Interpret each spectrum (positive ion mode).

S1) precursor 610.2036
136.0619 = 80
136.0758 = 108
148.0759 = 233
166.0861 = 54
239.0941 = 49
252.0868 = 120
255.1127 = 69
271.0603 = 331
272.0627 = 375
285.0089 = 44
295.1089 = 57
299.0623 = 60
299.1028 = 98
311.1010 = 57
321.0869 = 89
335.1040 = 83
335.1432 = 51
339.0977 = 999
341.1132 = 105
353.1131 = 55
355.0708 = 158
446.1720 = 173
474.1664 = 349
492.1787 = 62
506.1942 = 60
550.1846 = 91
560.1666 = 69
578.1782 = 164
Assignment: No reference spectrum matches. No confident formula. Mass differences fit CH4O to 578.1782. Small ions: 136.0758 C8H10NO+, 136.0619 C5H6N5+. RT = 315 s

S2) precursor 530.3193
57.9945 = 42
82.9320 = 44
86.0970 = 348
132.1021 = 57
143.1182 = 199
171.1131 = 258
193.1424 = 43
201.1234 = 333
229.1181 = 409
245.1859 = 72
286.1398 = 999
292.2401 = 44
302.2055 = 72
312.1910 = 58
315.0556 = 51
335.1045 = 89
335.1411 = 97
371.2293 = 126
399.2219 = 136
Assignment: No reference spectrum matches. No confident formula. Small ions: 171.1131 C8H15N2O2+, 143.1182 C7H15N2O+, 132.1021 C6H14NO2+, 86.0970 C5H12N+. RT = 291 s

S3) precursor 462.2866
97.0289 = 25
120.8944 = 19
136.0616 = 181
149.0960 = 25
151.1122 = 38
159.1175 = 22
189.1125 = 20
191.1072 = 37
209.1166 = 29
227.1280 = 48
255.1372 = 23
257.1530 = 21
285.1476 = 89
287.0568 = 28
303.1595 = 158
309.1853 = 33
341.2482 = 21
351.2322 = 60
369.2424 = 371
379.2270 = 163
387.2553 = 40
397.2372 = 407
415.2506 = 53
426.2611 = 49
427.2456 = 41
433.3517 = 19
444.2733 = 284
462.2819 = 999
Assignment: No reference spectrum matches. Formula candidates: C26H40NO6+ (score 0.79, explains 76%). Assuming C26H40NO6+: peaks explained: 444.2733 C26H38NO5+, 397.2372 C25H33O4+, 387.2553 C24H35O4+, 379.2270 C25H31O3+, 369.2424 C24H33O3+, 351.2322 C24H31O2+, 341.2482 C23H33O2+, 303.1595 C18H23O4+, 285.1476 C18H21O3+, 257.1530 C17H21O2+, 255.1372 C17H19O2+, 227.1280 C12H19O4+, 209.1166 C12H17O3+, 191.1072 C12H15O2+, 189.1125 C9H17O4+, 159.1175 C12H15+, 151.1122 C10H15O+, 149.0960 C10H13O+, 136.0616 C4H10NO4+, 97.0289 C5H5O2+. RT = 315 s

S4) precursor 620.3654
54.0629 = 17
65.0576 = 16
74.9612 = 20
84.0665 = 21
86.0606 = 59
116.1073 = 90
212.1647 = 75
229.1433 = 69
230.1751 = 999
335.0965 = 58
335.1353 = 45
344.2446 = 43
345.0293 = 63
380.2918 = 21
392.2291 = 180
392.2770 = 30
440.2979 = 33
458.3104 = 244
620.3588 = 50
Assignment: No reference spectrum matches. Formula candidates: C30H54NO12+ (score 0.19, explains 84%). Small ions: 116.1073 C6H14NO+, 86.0606 C4H8NO+. RT = 294 s

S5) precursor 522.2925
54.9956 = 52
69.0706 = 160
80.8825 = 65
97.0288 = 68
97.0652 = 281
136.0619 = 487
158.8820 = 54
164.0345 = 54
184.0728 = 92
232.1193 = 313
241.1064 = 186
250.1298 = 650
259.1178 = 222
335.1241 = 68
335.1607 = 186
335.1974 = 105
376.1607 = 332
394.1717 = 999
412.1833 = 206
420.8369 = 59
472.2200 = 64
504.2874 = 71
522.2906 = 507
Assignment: Ion formula probably C24H44NO11+. A better scan would help confirm this. (p = 0.57). RT = 348 s.
Annotated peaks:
522.2906 = C24H44NO11+ (precursor)
412.1833 = C16H30NO11+
394.1717 = C16H28NO10+
376.1607 = C16H26NO9+
259.1178 = C12H19O6+
250.1298 = C10H20NO6+
241.1064 = C12H17O5+
232.1193 = C10H18NO5+
164.0345 = C8H6NO3+
97.0652 = C6H9O+
97.0288 = C5H5O2+
69.0706 = C5H9+

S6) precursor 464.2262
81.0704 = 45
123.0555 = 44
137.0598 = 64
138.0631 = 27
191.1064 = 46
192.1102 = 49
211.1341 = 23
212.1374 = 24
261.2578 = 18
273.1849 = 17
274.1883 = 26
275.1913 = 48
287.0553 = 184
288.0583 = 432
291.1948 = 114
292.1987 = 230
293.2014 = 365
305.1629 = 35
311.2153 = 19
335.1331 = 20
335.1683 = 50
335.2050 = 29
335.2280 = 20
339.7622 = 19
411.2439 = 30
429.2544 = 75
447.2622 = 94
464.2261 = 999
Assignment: Ion formula probably C24H34NO8+. A better scan would help confirm this. RT = 342 s

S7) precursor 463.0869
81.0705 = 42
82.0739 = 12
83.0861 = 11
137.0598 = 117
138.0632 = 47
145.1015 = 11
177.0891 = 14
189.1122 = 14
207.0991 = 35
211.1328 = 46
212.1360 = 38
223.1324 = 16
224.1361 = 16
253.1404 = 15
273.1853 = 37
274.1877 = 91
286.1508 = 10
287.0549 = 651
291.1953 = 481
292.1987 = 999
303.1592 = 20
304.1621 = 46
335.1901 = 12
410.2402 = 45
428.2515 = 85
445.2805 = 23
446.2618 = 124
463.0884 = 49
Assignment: The ion is C21H19O12+. RT = 348 s

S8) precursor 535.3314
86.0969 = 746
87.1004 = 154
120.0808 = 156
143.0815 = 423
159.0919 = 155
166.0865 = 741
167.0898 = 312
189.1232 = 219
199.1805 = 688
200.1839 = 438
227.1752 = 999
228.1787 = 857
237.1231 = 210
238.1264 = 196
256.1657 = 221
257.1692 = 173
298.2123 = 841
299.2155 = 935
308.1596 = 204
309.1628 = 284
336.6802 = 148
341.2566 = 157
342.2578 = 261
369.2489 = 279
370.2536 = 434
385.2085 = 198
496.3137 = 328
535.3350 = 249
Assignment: Likely formula C27H43N5O6 ([M+H]+, ion C27H44N5O6+). Class: Polypeptides. The selected precursor is its M+1 isotope peak. (p = 0.87). RT = 276 s

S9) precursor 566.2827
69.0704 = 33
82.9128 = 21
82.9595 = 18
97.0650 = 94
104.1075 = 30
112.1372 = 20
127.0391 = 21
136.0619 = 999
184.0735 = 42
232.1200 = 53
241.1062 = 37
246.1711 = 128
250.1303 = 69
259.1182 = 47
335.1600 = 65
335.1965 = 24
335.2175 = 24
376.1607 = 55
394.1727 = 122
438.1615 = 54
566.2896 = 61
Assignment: Ion formula probably C25H44NO13+. A better scan would help confirm this. RT = 344 s

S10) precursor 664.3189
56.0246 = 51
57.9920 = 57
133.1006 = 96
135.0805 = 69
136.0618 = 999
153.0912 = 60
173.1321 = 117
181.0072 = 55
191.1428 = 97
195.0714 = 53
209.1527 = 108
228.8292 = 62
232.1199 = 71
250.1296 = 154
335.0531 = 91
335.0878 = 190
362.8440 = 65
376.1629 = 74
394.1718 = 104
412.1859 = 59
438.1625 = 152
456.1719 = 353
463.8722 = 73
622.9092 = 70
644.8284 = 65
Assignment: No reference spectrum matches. No confident formula. Small ions: 173.1321 C13H17+, 133.1006 C10H13+. RT = 263 s

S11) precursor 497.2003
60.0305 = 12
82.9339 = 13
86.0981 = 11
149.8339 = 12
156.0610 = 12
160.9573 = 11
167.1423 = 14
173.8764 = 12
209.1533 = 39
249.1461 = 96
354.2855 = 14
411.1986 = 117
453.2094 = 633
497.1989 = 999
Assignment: Likely formula C22H34O11 ([M+Na]+, ion C22H34NaO11+). (p = 0.89). RT = 268 s.
Annotated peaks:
497.1989 = C22H34NaO11+ (precursor)
453.2094 = C21H34NaO9+ (CO2 lost)
411.1986 = C19H32NaO8+ (C3H2O3 lost)
249.1461 = C13H22NaO3+
209.1533 = C13H21O2+

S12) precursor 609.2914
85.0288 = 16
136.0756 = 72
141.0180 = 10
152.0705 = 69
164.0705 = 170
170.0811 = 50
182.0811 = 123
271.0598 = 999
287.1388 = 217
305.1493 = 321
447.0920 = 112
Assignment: Likely formula C31H44O12 ([M+H]+, ion C31H45O12+). Class: Steroids and steroid derivatives. A better scan would help confirm this. (p = 0.90). RT = 280 s.
Annotated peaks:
271.0598 = C15H11O5+

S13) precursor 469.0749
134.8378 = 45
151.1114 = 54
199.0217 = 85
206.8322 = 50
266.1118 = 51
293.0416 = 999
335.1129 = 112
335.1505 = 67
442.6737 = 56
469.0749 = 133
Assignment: Tentatively baicalin, O=C(O)C1OC(Oc2cc3oc(-c4ccccc4)cc(=O)c3c(O)c2O)C(O)C(O)C1O or a related isomer (C21H18O11, [M+Na]+). (p = 0.69). RT = 295 s.
Possible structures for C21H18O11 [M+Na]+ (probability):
baicalin, O=C(O)C1OC(Oc2cc3oc(-c4ccccc4)cc(=O)c3c(O)c2O)C(O)C(O)C1O: 0.39
O=C(O)C1OC(Oc2ccc(-c3oc4ccccc4c(=O)c3O)cc2O)C(O)C(O)C1O: 0.05
O=C(O)C1OC(Oc2c(-c3ccc(O)cc3)oc3ccc(O)cc3c2=O)C(O)C(O)C1O: 0.05
something else: 0.51
Annotated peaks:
469.0749 = C21H18NaO11+ (precursor)
293.0416 = C15H10NaO5+
199.0217 = C6H8NaO6+

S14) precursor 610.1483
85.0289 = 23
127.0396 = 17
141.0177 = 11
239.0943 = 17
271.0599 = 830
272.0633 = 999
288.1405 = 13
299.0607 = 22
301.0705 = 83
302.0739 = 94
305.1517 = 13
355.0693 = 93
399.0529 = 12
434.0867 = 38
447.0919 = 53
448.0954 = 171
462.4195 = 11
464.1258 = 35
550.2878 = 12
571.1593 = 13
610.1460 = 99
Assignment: The ion is C27H29O16+. The selected precursor is its M+1 isotope peak. (p = 0.91). RT = 282 s

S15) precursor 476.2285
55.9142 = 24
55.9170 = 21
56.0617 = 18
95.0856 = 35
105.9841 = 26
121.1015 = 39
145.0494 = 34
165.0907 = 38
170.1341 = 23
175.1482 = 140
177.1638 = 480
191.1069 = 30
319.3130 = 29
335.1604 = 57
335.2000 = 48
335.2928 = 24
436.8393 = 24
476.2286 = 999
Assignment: Likely formula C25H30O8 ([M+NH4]+, ion C25H34NO8+). A better scan would help confirm this. (p = 0.86). RT = 346 s.
Possible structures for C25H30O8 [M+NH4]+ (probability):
O=C1CCCCc2ccc(O)c(c2)-c2cc(ccc2OC2OC(CO)C(O)C(O)C2O)CC1: 0.12
O=C1CCCCc2ccc(OC3OC(CO)C(O)C(O)C3O)c(c2)Oc2ccc(cc2)CC1: 0.09
something else: 0.79
Annotated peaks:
476.2286 = C25H34NO8+ (precursor)
335.2000 = C23H27O2+
191.1069 = C12H15O2+
177.1638 = C13H21+
175.1482 = C13H19+
165.0907 = C10H13O2+
145.0494 = C6H9O4+
121.1015 = C9H13+
95.0856 = C7H11+

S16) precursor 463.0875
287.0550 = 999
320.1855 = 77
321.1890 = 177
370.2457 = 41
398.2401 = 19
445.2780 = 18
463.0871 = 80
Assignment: Tentatively Scutellarein-7-glucuronide, O=C(O)C1OC(Oc2cc3oc(-c4ccc(O)cc4)cc(=O)c3c(O)c2O)C(O)C(O)C1O or a related isomer (C21H18O12, [M+H]+). Class: Flavonoids. A better scan would help confirm this. (p = 0.66). RT = 302 s.
Possible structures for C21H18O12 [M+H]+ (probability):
Scutellarein-7-glucuronide, O=C(O)C1OC(Oc2cc3oc(-c4ccc(O)cc4)cc(=O)c3c(O)c2O)C(O)C(O)C1O: 0.66
Luteolin 7-glucuronide, O=C(O)C1OC(Oc2cc(O)c3c(=O)cc(-c4ccc(O)c(O)c4)oc3c2)C(O)C(O)C1O: 0.03
something else: 0.31
Annotated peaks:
463.0871 = C21H19O12+ (precursor)
287.0550 = C15H11O6+

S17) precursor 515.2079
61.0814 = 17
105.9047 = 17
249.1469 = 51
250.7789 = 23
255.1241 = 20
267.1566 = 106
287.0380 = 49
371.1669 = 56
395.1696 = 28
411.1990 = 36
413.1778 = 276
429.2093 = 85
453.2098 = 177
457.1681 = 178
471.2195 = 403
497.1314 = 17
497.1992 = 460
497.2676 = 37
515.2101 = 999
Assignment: Likely formula C22H36O12 ([M+Na]+, ion C22H36NaO12+). (p = 0.89). RT = 267 s.
Annotated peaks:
515.2101 = C22H36NaO12+ (precursor)
497.1992 = C22H34NaO11+ (H2O lost)
471.2195 = C21H36NaO10+ (CO2 lost)
457.1681 = C19H30NaO11+ (C3H6O lost)
453.2098 = C21H34NaO9+ (CH2O3 lost)
429.2093 = C19H34NaO9+ (C3H2O3 lost)
413.1778 = C18H30NaO9+
411.1990 = C19H32NaO8+
371.1669 = C16H28NaO8+
287.0380 = C9H12NaO9+
267.1566 = C13H24NaO4+
255.1241 = C13H19O5+
249.1469 = C13H22NaO3+

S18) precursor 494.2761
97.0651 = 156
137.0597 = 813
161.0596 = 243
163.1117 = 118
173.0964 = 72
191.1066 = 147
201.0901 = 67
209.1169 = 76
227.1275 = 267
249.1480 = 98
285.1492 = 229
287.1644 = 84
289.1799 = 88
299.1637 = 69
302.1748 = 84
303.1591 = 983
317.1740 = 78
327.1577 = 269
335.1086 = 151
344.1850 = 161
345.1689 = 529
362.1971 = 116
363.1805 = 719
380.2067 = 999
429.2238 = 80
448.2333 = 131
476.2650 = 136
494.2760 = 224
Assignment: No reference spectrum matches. Formula candidates: C26H40NO8+ (score 0.82, explains 91%). Assuming C26H40NO8+: fragment formulas: 476.2650 C26H38NO7+, 448.2333 C24H34NO7+, 380.2067 C20H30NO6+, 363.1805 C20H27O6+, 362.1971 C20H28NO5+, 345.1689 C20H25O5+, 344.1850 C20H26NO4+, 317.1740 C19H25O4+, 303.1591 C18H23O4+, 302.1748 C18H24NO3+, 299.1637 C19H23O3+, 289.1799 C18H25O3+, 287.1644 C18H23O3+, 285.1492 C18H21O3+, 249.1480 C15H21O3+, 227.1275 C12H19O4+, 209.1169 C12H17O3+, 191.1066 C12H15O2+, 173.0964 C12H13O+, 163.1117 C11H15O+, 161.0596 C10H9O2+, 137.0597 C8H9O2+, 97.0651 C6H9O+. Mass differences fit H2O to 476.2650, C2H6O to 448.2333. RT = 315 s

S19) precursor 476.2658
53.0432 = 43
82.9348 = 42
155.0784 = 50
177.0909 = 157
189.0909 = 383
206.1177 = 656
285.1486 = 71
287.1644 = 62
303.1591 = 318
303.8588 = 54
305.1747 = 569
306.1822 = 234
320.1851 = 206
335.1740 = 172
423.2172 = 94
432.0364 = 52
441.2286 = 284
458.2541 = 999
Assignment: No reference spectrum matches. Formula candidates: C26H38NO7+ (score 0.78, explains 86%). If right, neutral C26H37NO7, [M+H]+. Assuming C26H38NO7+: fragments: 458.2541 C26H36NO6+, 441.2286 C26H33O6+, 423.2172 C26H31O5+, 320.1851 C18H26NO4+, 305.1747 C18H25O4+, 303.1591 C18H23O4+, 287.1644 C18H23O3+, 285.1486 C18H21O3+, 206.1177 C12H16NO2+, 189.0909 C12H13O2+, 177.0909 C11H13O2+. Mass differences fit H2O to 458.2541, H2O + NH3 to 441.2286. RT = 325 s

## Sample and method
Organism or sample type: Silybum marianum
Instrument: Orbitrap Fusion
Material: leaf
Setting: botanical garden, adult live plants
Study: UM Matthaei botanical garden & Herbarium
